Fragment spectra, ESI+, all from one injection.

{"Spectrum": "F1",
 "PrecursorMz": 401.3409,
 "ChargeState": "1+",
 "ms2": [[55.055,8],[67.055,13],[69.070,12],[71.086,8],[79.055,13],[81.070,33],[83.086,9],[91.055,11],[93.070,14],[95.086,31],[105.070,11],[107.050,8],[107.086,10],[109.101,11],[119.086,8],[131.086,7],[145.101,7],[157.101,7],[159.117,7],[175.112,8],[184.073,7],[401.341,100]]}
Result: By mass alone: 159.117 C12H15+, 157.101 C12H13+, 145.101 C11H13+, 131.086 C10H11+, 119.086 C9H11+, 109.101 C8H13+, 107.086 C8H11+, 107.050 C7H7O+, 105.070 C8H9+, 95.086 C7H11+, 93.070 C7H9+, 91.055 C7H7+, 83.086 C6H11+, 81.070 C6H9+, 79.055 C6H7+, 71.086 C5H11+, 69.070 C5H9+, 67.055 C5H7+, 55.055 C4H7+. Commonly read as 91.055 (benzyl or tropylium), though other structures fit. tR 3.3 min.

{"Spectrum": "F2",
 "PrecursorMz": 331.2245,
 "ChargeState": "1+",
 "ms2": [[55.055,7,"C4H7+"],[57.071,8,"C4H9+"],[67.055,11,"C5H7+"],[69.071,7,"C5H9+"],[71.086,9,"C5H11+"],[79.055,8,"C6H7+"],[81.070,13,"C6H9+"],[83.086,4,"C6H11+"],[91.055,11,"C7H7+"],[93.070,7,"C7H9+"],[95.086,10,"C7H11+"],[97.102,3,"C7H13+"],[105.070,8,"C8H9+"],[107.086,4,"C8H11+"],[109.102,4,"C8H13+"],[117.070,4,"C9H9+"],[119.086,6,"C9H11+"],[121.102,4,"C9H13+"],[131.086,5,"C10H11+"],[133.101,4,"C10H13+ (C9H19NaO3 lost)"],[145.101,4,"C11H13+ (C8H19NaO3 lost)"],[331.224,100,"precursor"]]}
Result: Ion formula probably C19H32NaO3+. tR 3.1 min.

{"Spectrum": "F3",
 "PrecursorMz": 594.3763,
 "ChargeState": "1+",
 "ms2": [[57.071,5,"C4H9+"],[60.081,7,"C3H10N+"],[67.055,5,"C5H7+"],[69.070,2],[71.074,4],[71.086,3],[81.070,4,"C6H9+"],[83.050,3],[85.102,2],[86.097,38,"C5H12N+"],[95.086,3],[98.985,4,"H4O4P+"],[104.107,6,"C5H14NO+"],[111.044,2],[125.000,22,"C2H6O4P+"],[184.073,100,"C5H15NO4P+"],[185.077,5],[341.305,5,"C21H41O3+"],[451.342,4,"C27H47O5+ (C2H10NO4P lost)"],[452.345,2],[453.357,2],[594.376,5,"precursor"]]}
Result: Likely the lipid PC 21:1;O (C29H57NO9P, [M]+). tR 3.1 min.

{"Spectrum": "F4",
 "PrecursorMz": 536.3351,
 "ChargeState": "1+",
 "ms2": [[55.055,1],[60.081,15,"C3H10N+"],[67.055,3],[69.070,1],[71.074,5],[79.055,2],[81.070,3],[86.097,50,"C5H12N+"],[87.100,3],[91.055,1],[93.070,2],[95.086,2],[98.984,4,"H4O4P+"],[104.107,71,"C5H14NO+"],[105.111,4],[125.000,28,"C2H6O4P+"],[184.073,100,"C5H15NO4P+"],[185.077,6],[518.325,11,"C26H49NO7P+ (H2O lost)"],[519.328,3],[534.319,3],[536.335,5,"precursor"]]}
Result: Likely formula C26H50NO8P ([M+H]+, ion C26H51NO8P+). Likely class: Glycerophospholipids. tR 3.3 min.

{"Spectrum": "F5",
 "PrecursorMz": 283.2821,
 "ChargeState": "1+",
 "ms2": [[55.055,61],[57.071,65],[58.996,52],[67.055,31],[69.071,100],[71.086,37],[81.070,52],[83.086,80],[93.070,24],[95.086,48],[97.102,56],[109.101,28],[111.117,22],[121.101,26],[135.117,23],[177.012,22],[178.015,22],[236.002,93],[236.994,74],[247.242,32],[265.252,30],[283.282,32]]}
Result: Tentatively the lipid FA 18:1 amide (C18H35NO, [M+H]+). What was isolated is the M+1 isotope of that ion. tR 3.1 min.

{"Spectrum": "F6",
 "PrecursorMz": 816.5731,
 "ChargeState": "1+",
 "ms2": [[60.081,6,"C3H10N+"],[71.074,3],[86.097,30,"C5H12N+"],[87.100,2],[98.984,3],[104.107,3],[125.000,21,"C2H6O4P+"],[184.073,100,"C5H15NO4P+"],[185.077,7],[186.078,1]]}
Result: Ion formula probably C44H83NO10P+. Likely class: Glycerophospholipids. tR 3.2 min.

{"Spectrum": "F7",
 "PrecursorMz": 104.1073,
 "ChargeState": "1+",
 "ms2": [[53.039,2,"C4H5+ (CH9NO lost)"],[56.050,1,"C3H6N+ (C2H8O lost)"],[58.066,10,"C3H8N+ (C2H6O lost)"],[59.074,1],[60.045,5,"C2H6NO+ (C3H8 lost)"],[60.081,26,"C3H10N+ (C2H4O lost)"],[61.011,1],[61.040,1],[61.085,1],[69.034,2],[79.055,3],[84.045,1],[85.029,5],[86.032,1],[86.061,3],[87.045,7],[87.068,4],[95.050,1],[102.055,1],[102.092,5],[102.128,3],[104.107,100,"precursor"]]}
Result: Ion formula probably C5H14NO+. Possibly formed in the source. tR 3.1 min.

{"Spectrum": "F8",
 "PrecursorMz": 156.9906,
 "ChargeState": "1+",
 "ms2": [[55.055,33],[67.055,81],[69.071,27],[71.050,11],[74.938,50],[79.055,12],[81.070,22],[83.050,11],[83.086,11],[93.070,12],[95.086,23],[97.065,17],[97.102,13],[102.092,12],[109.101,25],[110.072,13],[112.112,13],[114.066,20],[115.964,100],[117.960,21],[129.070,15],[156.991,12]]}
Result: Reads as inorganic or metal-containing ion. A better scan would help confirm this. tR 3.1 min.

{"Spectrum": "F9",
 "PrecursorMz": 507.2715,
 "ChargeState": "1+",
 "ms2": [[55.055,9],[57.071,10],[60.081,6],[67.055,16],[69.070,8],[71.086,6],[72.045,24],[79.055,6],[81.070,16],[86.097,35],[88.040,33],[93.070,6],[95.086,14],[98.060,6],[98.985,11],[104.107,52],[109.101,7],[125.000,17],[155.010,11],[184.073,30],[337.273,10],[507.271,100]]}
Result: By mass alone: 109.101 C8H13+, 104.107 C5H14NO+, 98.060 C5H8NO+, 95.086 C7H11+, 93.070 C7H9+, 88.040 C3H6NO2+, 86.097 C5H12N+, 81.070 C6H9+, 79.055 C6H7+, 72.045 C3H6NO+, 71.086 C5H11+, 69.070 C5H9+, 67.055 C5H7+, 60.081 C3H10N+, 57.071 C4H9+, 55.055 C4H7+. Commonly read as 104.107 (choline), though other structures fit. tR 3.1 min.

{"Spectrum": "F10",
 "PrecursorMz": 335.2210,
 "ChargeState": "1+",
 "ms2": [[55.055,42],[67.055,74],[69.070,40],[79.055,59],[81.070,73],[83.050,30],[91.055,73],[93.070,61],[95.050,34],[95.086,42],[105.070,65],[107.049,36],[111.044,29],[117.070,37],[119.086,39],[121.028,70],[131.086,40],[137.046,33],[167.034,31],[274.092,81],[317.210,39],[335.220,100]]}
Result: By mass alone: 131.086 C10H11+, 119.086 C9H11+, 117.070 C9H9+, 111.044 C6H7O2+, 107.049 C7H7O+, 105.070 C8H9+, 95.086 C7H11+, 95.050 C6H7O+, 93.070 C7H9+, 91.055 C7H7+, 83.050 C5H7O+, 81.070 C6H9+, 79.055 C6H7+, 69.070 C5H9+, 67.055 C5H7+, 55.055 C4H7+. Commonly read as 91.055 (benzyl or tropylium), though other structures fit. tR 3.3 min.

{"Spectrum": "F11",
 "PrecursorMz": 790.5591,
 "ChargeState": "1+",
 "ms2": [[60.081,6,"C3H10N+"],[71.074,3],[86.097,31,"C5H12N+"],[87.100,2],[98.985,3],[104.107,2],[125.000,22,"C2H6O4P+"],[184.073,100,"C5H15NO4P+"],[185.077,7],[186.078,1]]}
Result: Tentatively the lipid PC 34:2;O2 (C42H80NO10P, [M+H]+). tR 3.2 min.

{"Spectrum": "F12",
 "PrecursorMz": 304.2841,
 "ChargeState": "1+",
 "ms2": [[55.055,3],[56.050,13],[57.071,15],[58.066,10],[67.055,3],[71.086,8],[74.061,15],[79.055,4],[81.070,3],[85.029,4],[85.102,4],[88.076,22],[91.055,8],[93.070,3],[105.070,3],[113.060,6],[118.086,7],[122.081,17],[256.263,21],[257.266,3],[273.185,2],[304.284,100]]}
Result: By mass alone: 122.081 C4H12NO3+, 118.086 C5H12NO2+, 93.070 C7H9+, 91.055 C7H7+, 88.076 C4H10NO+, 85.102 C6H13+, 85.029 C4H5O2+, 81.070 C6H9+, 79.055 C6H7+, 74.061 C3H8NO+, 71.086 C5H11+, 67.055 C5H7+, 58.066 C3H8N+, 57.071 C4H9+, 56.050 C3H6N+, 55.055 C4H7+. Commonly read as 91.055 (benzyl or tropylium), though other structures fit. tR 3.3 min.

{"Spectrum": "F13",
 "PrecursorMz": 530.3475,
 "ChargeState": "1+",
 "ms2": [[57.071,13,"C4H9+"],[67.055,9,"C5H7+"],[69.070,8,"C5H9+"],[72.045,10],[79.055,8,"C6H7+"],[81.070,11,"C6H9+"],[85.065,10,"C5H9O+"],[86.097,6],[91.055,22,"C7H7+"],[93.070,7,"C7H9+"],[95.086,6,"C7H11+"],[105.070,7,"C8H9+"],[111.081,7,"C7H11O+"],[127.075,6,"C7H11O2+"],[133.101,100,"C10H13+"],[134.105,11],[149.096,21,"C10H13O+"],[153.091,7,"C9H13O2+"],[171.102,14,"C9H15O3+"],[184.074,10,"C9H12O4+•"],[189.112,20,"C9H17O4+"],[389.305,5,"C25H41O3+ (C6H7NO3 lost)"]]}
Result: Likely formula C31H44O6 ([M+NH4]+, ion C31H48NO6+). Likely class: Benzene and substituted derivatives. tR 3.1 min.

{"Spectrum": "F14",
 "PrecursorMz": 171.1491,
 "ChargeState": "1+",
 "ms2": [[55.055,38,"C4H7+ (C5H12N2O lost)"],[57.071,10,"C4H9+ (C5H10N2O lost)"],[67.055,14,"C5H7+ (C4H12N2O lost)"],[69.071,15,"C5H9+ (C4H10N2O lost)"],[72.045,91,"C3H6NO+ (C6H13N lost)"],[79.055,10,"C6H7+ (C3H12N2O lost)"],[81.070,14,"C6H9+ (C3H10N2O lost)"],[83.086,40,"C6H11+ (C3H8N2O lost)"],[84.045,19,"C4H6NO+ (C5H13N lost)"],[86.097,36,"C5H12N+ (C4H7NO lost)"],[89.071,83,"C3H9N2O+ (C6H10 lost)"],[92.050,31,"C6H6N+ (C3H13NO lost)"],[93.058,45,"C6H7N+•"],[93.070,10,"C7H9+ (C2H10N2O lost)"],[95.086,9,"C7H11+ (C2H8N2O lost)"],[97.102,12,"C7H13+ (C2H6N2O lost)"],[109.101,9,"C8H13+ (CH6N2O lost)"],[129.070,12],[130.050,12],[131.086,12],[132.102,10],[171.149,100,"precursor"]]}
Result: Likely formula C9H18N2O ([M+H]+, ion C9H19N2O+). tR 3.1 min.
Possible structures for C9H18N2O [M+H]+ (probability): 0.33 3-Cyclohexyl-1,1-dimethylurea, CN(C)C(=O)NC1CCCCC1; 0.67 other

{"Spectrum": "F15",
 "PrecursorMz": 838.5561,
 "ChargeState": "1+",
 "ms2": [[60.081,6,"C3H10N+"],[67.055,1],[71.073,3],[79.055,1],[81.070,1],[86.097,32,"C5H12N+"],[87.100,2],[91.055,1],[95.086,1],[98.984,4],[104.107,3],[125.000,21],[184.073,100],[185.077,7],[186.078,2]]}
Result: Ion formula probably C44H82NNaO10P+. Likely class: Glycerophospholipids. This ion alone may not settle the call. tR 3.2 min.

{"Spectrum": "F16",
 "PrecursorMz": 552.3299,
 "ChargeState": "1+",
 "ms2": [[60.081,14,"C3H10N+"],[67.055,3],[71.074,5],[79.055,2],[81.070,2],[86.097,46,"C5H12N+"],[87.100,2],[91.055,1],[95.086,2],[98.984,4,"H4O4P+"],[104.107,72,"C5H14NO+"],[105.110,4],[120.081,2],[125.000,28,"C2H6O4P+"],[184.073,100,"C5H15NO4P+"],[185.077,5],[412.209,2],[452.240,2],[534.319,6,"C26H49NO8P+ (H2O lost)"],[535.323,2],[550.314,3],[552.329,9,"precursor"]]}
Result: Tentatively the lipid LPC 18:2;O2 (C26H50NO9P, [M+H]+). tR 3.3 min.

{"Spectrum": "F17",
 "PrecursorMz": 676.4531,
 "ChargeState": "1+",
 "ms2": [[57.071,2],[60.081,7,"C3H10N+"],[67.055,2],[71.074,3],[71.086,1],[79.055,1],[81.070,2],[86.097,34,"C5H12N+"],[87.100,2],[95.086,2],[98.985,3],[104.107,3],[125.000,23,"C2H6O4P+"],[184.073,100,"C5H15NO4P+"],[185.077,5],[676.450,2,"precursor"]]}
Result: Ion formula probably C35H67NO9P+. tR 3.0 min.

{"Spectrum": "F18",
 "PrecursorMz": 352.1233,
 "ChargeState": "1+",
 "ms2": [[55.055,16,"C4H7+"],[57.071,12,"C4H9+"],[67.055,29,"C5H7+"],[69.070,15,"C5H9+"],[71.086,14,"C5H11+"],[79.055,19,"C6H7+"],[81.034,8,"C5H5O+"],[81.070,31,"C6H9+"],[85.029,100,"C4H5O2+"],[89.060,9,"C4H9O2+"],[91.055,12,"C7H7+"],[93.070,20,"C7H9+"],[95.050,8,"C6H7O+"],[95.086,24,"C7H11+"],[105.070,10,"C8H9+"],[107.086,14,"C8H11+"],[109.101,12,"C8H13+"],[121.029,13,"C7H5O2+"],[121.101,9,"C9H13+"],[135.117,9,"C10H15+"],[274.092,24],[350.236,28]]}
Result: The ion is C13H22NO10+. A better scan would help confirm this. tR 3.1 min.

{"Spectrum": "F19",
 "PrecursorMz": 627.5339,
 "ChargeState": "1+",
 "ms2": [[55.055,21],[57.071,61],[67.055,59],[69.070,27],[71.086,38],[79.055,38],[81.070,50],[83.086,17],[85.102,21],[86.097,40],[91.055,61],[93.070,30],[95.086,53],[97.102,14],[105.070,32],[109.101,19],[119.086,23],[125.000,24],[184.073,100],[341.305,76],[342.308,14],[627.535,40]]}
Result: By mass alone: 119.086 C9H11+, 109.101 C8H13+, 105.070 C8H9+, 97.102 C7H13+, 95.086 C7H11+, 93.070 C7H9+, 91.055 C7H7+, 86.097 C5H12N+, 85.102 C6H13+, 83.086 C6H11+, 81.070 C6H9+, 79.055 C6H7+, 71.086 C5H11+, 69.070 C5H9+, 67.055 C5H7+, 57.071 C4H9+, 55.055 C4H7+. Commonly read as 91.055 (benzyl or tropylium), though other structures fit. tR 3.1 min.

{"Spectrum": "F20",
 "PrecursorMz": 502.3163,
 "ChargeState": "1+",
 "ms2": [[55.055,6,"C4H7+"],[57.071,11,"C4H9+"],[67.055,6,"C5H7+"],[69.070,8,"C5H9+"],[79.055,9,"C6H7+"],[81.070,9,"C6H9+"],[85.065,9,"C5H9O+"],[91.055,25,"C7H7+ benzyl/tropylium"],[93.070,6,"C7H9+"],[95.086,5,"C7H11+"],[105.070,6,"C8H9+"],[111.081,9,"C7H11O+"],[127.075,7,"C7H11O2+"],[133.101,100,"C10H13+"],[134.105,9],[147.081,5,"C10H11O+"],[149.096,30,"C10H13O+"],[153.091,8,"C9H13O2+"],[171.101,17,"C9H15O3+"],[184.074,5],[189.112,17,"C9H17O4+"],[361.273,7,"C23H37O3+ (C6H7NO3 lost)"]]}
Result: [M+NH4]+ of C29H40O6, probably CCCc1ccc(C2OC(C(O)CO)C3OC(c4ccc(CCC)cc4)OC(CCC)C3O2)cc1. Likely class: Benzene and substituted derivatives. tR 3.1 min.
Possible structures for C29H40O6 [M+NH4]+ (probability): 0.80 CCCc1ccc(C2OC(C(O)CO)C3OC(c4ccc(CCC)cc4)OC(CCC)C3O2)cc1; 0.20 other

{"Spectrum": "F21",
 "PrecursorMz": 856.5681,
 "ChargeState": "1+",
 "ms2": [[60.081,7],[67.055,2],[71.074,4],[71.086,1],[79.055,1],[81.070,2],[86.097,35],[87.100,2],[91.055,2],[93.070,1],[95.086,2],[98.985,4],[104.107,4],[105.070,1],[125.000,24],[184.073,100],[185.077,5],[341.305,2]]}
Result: By mass alone: 86.097 C5H12N+, 60.081 C3H10N+. tR 3.2 min.

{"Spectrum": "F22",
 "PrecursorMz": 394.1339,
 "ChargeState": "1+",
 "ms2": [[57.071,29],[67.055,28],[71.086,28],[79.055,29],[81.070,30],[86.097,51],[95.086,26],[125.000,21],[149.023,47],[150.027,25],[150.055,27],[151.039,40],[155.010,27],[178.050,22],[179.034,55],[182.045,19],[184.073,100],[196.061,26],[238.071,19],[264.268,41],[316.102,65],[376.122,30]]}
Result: By mass alone: 95.086 C7H11+, 86.097 C5H12N+, 81.070 C6H9+, 79.055 C6H7+, 71.086 C5H11+, 67.055 C5H7+, 57.071 C4H9+. tR 3.2 min.

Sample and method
Organism: Mus musculus
MS platform: Q Exactive
Method: C8 column, positive mode, Q Exactive
Material: heart slices
Treatment: vehicle
Latitude and longitude as deposited: 35.19 N, 97.44 W
Extract: methanol-water (1:1)
Dataset: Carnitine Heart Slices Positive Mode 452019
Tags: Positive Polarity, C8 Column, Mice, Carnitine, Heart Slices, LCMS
